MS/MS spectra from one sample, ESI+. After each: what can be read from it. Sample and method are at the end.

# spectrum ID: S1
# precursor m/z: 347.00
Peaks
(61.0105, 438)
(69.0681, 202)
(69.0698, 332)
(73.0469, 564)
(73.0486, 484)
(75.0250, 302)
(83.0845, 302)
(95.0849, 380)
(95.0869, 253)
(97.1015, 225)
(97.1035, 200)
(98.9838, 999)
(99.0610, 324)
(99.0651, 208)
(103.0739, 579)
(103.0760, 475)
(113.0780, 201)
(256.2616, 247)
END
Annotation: By mass alone: 97.1015 C7H13+, 69.0698 C5H9+. It comes off at 14.2 min.

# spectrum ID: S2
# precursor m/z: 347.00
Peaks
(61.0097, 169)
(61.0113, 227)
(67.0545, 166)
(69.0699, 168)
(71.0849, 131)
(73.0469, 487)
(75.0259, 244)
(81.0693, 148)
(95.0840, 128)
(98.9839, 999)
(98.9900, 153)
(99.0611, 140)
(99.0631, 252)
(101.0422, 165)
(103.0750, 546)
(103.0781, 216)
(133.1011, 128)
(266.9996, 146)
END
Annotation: By mass alone: 133.1011 C10H13+, 103.0750 C5H11O2+, 69.0699 C5H9+, 67.0545 C5H7+. It comes off at 14.2 min.

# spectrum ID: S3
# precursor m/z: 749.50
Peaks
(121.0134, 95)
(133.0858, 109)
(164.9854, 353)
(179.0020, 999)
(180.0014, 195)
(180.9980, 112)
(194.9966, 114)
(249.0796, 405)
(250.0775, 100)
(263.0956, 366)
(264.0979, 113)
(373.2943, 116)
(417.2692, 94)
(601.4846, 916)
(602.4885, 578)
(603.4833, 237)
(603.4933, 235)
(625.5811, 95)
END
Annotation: By mass alone: 133.0858 C6H13O3+. It comes off at 14.2 min.

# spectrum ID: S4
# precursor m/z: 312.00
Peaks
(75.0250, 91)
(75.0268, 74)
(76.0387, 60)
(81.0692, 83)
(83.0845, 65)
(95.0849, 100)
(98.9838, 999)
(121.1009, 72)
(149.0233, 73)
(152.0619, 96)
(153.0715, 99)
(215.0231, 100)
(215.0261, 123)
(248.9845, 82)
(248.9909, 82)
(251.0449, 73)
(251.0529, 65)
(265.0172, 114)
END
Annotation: Unassigned. It comes off at 14.2 min.

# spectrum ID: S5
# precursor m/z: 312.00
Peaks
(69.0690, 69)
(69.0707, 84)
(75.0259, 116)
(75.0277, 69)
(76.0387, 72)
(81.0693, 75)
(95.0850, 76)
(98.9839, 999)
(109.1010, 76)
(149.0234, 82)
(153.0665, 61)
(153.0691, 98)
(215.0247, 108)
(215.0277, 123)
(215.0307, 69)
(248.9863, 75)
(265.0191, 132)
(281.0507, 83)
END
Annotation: By mass alone: 109.1010 C8H13+. It comes off at 14.2 min.

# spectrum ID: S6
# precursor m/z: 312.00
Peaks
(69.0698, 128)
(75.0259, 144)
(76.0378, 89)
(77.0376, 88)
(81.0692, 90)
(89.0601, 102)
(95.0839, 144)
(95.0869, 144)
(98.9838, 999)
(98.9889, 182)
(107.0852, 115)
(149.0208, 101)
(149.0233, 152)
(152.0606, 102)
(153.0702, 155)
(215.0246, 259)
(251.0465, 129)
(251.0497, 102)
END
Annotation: By mass alone: 107.0852 C8H11+, 89.0601 C4H9O2+, 69.0698 C5H9+. It comes off at 14.2 min.

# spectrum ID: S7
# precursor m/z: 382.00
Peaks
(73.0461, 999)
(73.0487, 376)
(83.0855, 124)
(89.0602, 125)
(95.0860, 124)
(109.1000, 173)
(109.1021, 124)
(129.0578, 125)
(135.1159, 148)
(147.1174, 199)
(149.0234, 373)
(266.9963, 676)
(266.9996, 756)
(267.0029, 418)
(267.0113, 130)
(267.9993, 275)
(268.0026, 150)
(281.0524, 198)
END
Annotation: Likely metal adduct ion. It comes off at 14.2 min.

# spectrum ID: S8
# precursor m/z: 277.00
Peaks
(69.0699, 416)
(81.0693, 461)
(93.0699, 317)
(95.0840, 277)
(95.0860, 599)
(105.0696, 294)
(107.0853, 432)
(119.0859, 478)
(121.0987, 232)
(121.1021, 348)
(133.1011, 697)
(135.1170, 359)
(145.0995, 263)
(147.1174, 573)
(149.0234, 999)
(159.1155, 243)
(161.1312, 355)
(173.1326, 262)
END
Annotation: By mass alone: 93.0699 C7H9+, 69.0699 C5H9+. It comes off at 14.2 min.

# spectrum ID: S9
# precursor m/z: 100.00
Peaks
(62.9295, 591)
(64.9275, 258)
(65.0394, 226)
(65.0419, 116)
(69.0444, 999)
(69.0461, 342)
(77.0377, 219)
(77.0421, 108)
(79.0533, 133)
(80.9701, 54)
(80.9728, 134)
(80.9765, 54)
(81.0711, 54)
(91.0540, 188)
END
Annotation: No annotation. It comes off at 14.2 min.

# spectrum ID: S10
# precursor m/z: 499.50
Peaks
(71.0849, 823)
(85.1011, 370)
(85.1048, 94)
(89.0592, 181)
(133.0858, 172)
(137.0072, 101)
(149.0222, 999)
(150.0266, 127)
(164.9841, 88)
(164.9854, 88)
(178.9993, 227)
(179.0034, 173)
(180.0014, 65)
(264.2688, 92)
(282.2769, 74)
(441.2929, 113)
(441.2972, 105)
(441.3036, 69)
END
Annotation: By mass alone: 133.0858 C6H13O3+, 85.1011 C6H13+. It comes off at 14.2 min.

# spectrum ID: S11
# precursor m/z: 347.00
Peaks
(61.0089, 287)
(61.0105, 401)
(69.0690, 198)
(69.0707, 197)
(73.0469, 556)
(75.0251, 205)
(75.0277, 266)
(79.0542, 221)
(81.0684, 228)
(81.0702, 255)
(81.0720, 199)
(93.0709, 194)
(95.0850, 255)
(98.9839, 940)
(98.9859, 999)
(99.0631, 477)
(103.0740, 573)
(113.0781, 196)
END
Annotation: By mass alone: 81.0702 C6H9+, 79.0542 C6H7+. It comes off at 14.2 min.

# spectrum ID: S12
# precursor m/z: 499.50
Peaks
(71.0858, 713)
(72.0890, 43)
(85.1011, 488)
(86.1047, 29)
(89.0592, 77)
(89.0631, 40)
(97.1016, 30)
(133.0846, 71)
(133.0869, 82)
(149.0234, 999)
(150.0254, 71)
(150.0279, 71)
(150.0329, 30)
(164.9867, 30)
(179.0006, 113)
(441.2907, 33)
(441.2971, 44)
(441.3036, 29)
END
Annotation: By mass alone: 85.1011 C6H13+, 71.0858 C5H11+. It comes off at 14.2 min.

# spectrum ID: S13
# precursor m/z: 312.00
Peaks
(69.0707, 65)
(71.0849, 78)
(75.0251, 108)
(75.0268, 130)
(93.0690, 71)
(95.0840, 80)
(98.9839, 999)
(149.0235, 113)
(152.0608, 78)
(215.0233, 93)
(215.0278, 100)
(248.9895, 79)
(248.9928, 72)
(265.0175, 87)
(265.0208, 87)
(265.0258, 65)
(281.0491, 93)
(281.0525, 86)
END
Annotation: Not annotated. It comes off at 14.2 min.

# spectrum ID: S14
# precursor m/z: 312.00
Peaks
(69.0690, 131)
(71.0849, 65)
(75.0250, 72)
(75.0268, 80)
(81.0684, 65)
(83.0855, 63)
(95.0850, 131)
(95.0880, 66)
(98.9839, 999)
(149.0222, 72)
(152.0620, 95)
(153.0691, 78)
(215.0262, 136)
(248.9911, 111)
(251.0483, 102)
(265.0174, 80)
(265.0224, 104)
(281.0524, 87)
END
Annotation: By mass alone: 83.0855 C6H11+. It comes off at 14.2 min.

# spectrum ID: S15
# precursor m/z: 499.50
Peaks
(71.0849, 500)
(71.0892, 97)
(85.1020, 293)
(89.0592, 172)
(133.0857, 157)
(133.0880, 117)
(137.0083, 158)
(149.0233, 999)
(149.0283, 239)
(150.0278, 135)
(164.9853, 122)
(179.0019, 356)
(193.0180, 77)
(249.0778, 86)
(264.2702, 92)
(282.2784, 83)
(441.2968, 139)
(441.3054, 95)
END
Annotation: By mass alone: 133.0857 C6H13O3+. It comes off at 14.2 min.

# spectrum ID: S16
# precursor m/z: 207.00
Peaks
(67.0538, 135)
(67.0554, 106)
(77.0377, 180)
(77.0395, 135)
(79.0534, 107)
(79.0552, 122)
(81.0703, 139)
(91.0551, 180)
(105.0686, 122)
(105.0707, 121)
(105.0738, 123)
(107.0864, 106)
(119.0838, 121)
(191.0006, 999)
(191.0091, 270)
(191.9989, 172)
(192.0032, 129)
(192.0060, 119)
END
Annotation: Unassigned. It comes off at 14.2 min.

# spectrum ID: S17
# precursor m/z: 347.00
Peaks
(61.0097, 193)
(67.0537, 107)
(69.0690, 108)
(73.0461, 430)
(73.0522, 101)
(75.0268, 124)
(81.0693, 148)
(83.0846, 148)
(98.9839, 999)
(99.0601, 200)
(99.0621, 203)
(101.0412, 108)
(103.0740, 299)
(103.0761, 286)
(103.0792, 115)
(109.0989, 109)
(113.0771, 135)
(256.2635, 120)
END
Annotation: No confident match or formula. It comes off at 14.2 min.

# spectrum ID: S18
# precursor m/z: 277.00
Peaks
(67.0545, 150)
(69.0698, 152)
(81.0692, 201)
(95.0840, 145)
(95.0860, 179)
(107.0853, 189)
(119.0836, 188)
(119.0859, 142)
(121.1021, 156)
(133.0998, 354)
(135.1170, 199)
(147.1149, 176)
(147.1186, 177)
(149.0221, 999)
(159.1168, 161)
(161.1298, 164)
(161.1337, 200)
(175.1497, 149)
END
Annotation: By mass alone: 69.0698 C5H9+, 67.0545 C5H7+. It comes off at 14.2 min.

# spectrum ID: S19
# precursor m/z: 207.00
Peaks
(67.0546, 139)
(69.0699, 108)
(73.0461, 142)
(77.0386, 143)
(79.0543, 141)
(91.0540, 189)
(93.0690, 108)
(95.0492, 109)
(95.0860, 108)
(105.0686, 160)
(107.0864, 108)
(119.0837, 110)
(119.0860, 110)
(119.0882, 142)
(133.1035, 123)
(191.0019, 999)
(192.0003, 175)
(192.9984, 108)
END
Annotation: Unassigned. It comes off at 14.2 min.

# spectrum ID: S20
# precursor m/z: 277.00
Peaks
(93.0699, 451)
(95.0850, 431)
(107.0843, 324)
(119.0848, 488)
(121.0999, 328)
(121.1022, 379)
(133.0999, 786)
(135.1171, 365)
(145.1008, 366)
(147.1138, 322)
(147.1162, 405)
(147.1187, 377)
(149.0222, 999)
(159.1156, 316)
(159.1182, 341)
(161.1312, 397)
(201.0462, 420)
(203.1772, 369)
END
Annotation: By mass alone: 93.0699 C7H9+. It comes off at 14.2 min.

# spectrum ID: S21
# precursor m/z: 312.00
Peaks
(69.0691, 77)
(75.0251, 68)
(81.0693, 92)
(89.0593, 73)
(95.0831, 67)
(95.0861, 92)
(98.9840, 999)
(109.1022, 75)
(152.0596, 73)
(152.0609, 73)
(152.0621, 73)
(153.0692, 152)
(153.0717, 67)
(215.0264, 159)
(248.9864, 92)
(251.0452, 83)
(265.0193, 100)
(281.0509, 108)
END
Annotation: By mass alone: 95.0861 C7H11+. It comes off at 14.2 min.

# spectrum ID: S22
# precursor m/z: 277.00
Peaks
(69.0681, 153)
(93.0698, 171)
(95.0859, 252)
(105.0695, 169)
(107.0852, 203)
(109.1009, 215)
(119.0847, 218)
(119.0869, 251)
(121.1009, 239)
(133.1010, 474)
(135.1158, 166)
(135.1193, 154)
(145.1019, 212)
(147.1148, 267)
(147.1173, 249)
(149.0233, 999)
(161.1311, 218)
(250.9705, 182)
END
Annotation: By mass alone: 93.0698 C7H9+. It comes off at 14.2 min.

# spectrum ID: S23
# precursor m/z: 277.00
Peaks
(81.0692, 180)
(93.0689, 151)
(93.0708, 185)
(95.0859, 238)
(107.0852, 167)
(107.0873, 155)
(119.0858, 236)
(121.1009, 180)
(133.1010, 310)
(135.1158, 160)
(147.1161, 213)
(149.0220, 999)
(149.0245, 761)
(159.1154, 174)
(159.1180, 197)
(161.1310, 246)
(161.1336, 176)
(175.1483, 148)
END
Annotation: Unknown. It comes off at 14.2 min.

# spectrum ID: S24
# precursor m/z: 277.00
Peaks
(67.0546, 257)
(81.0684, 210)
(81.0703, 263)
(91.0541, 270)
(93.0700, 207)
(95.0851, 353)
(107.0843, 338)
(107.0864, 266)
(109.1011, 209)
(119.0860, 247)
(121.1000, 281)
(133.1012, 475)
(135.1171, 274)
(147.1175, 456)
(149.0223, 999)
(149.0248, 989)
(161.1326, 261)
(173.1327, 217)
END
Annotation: By mass alone: 93.0700 C7H9+, 91.0541 C7H7+, 67.0546 C5H7+. It comes off at 14.2 min.

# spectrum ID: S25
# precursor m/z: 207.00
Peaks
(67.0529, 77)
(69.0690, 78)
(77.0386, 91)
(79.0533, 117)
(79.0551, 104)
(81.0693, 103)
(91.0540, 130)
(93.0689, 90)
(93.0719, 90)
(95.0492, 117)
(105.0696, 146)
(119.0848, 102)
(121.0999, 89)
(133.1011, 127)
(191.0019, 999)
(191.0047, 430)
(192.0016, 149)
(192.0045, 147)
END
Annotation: Not annotated. It comes off at 14.2 min.

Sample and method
Run type: blank
Method: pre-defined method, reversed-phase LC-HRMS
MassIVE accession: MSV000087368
